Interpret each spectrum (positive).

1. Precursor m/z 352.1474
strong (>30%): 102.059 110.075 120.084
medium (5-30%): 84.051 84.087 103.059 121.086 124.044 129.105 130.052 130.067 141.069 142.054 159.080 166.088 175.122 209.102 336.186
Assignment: Tentative composition C16H22N3O6+. Much of the strong signal is not assigned to this ion. tR 2.7 min.

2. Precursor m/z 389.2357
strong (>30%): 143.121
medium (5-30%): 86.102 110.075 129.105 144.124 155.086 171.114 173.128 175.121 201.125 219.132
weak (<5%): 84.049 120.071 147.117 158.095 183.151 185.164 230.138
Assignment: By mass alone: 171.114 C8H15N2O2+, 155.086 C12H11+. No confident formula. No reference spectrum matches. tR 2.7 min.

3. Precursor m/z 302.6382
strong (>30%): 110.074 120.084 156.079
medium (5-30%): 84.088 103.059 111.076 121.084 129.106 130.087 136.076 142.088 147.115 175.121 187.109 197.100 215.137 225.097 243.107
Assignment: No confident formula. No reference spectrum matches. tR 2.7 min.

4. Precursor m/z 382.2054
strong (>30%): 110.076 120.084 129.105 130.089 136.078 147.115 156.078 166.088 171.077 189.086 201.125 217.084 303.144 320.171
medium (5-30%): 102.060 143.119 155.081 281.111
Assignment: By mass alone: 171.077 C7H11N2O3+, 143.119 C7H15N2O+. No confident formula. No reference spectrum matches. tR 2.7 min.

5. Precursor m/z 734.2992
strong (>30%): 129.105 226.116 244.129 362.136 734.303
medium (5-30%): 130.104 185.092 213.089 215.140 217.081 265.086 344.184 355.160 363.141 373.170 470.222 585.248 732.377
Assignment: Ion C29H48N7O13S+, likely [M+H]+ of C29H47N7O13S; structure open. Confidence 0.91. tR 2.7 min.
Peak formulas, by exact mass: 734.303 C29H48N7O13S+ (precursor) | 226.116 C5H16N5O5+ | 217.081 C12H13N2S+ | 215.140 C10H19N2O3+ | 213.089 C10H9N6+ | 185.092 C8H13N2O3+

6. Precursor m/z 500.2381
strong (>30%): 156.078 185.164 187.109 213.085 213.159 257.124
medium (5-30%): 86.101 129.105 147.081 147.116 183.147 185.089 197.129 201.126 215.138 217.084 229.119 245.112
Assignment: By mass alone: 156.078 C6H10N3O2+. No confident formula. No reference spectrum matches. tR 2.7 min.

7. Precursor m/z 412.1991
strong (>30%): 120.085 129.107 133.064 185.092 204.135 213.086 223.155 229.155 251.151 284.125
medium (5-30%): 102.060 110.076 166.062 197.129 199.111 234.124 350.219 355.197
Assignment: No confident formula. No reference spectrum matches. tR 2.8 min.

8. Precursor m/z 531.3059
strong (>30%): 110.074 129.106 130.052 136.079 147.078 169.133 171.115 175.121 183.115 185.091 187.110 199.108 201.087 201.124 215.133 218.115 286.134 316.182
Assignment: No confident formula. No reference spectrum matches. tR 2.8 min.

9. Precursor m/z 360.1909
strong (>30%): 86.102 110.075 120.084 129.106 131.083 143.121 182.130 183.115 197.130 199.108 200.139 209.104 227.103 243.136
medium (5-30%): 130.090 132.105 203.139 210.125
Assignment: No confident formula. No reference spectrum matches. tR 2.8 min.

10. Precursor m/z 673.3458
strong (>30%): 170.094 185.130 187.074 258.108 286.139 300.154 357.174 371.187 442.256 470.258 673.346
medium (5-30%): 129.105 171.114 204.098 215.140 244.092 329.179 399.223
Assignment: Ion C28H49N8O11+, likely [M+H]+ of C28H48N8O11; structure open. This scan alone may not settle the call. Confidence 0.82. tR 2.8 min.
Peak formulas, by exact mass: 442.256 C21H36N3O7+ | 371.187 C22H27O5+ | 357.174 C10H25N6O8+ | 215.140 C10H19N2O3+ | 204.098 C7H14N3O4+ | 187.074 C8H7N6+ | 185.130 C9H17N2O2+ | 171.114 C8H15N2O2+ | 170.094 C7H12N3O2+

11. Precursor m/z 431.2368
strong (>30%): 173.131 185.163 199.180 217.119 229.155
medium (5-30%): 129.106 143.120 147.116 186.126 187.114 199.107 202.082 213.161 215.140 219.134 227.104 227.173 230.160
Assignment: No confident formula. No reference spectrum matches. tR 2.8 min.

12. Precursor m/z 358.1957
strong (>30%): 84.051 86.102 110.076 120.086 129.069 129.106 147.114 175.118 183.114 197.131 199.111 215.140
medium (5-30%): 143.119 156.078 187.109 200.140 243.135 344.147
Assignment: By mass alone: 147.114 C6H15N2O2+, 143.119 C7H15N2O+. No confident formula. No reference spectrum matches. tR 2.8 min.

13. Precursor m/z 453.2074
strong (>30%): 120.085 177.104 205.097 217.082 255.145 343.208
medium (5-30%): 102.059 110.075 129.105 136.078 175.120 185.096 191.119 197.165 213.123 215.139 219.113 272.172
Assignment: Precursor loses C12H20O10 to 129.105. No confident formula. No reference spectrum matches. tR 2.8 min.

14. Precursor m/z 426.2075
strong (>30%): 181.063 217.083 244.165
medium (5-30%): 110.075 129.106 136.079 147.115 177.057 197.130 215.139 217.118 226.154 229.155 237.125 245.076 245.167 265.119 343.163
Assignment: No confident formula. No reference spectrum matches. tR 2.8 min.

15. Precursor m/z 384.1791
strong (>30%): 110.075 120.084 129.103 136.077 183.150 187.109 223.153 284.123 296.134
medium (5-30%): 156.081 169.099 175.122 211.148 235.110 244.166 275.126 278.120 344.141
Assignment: By mass alone: 156.081 C11H10N+, 129.103 C6H13N2O+. No confident formula. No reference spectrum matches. tR 2.8 min.

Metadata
Organism or sample type: Mus musculus
MS platform: maXis 4G
Study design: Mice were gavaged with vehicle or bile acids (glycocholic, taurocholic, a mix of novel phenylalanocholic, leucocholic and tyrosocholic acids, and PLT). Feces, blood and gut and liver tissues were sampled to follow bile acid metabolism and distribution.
Sample: material: ileum; extract: methanol-water (7:3); treatment: PLT bile acid gavage
Study: Bile acids gavage experiment
MassIVE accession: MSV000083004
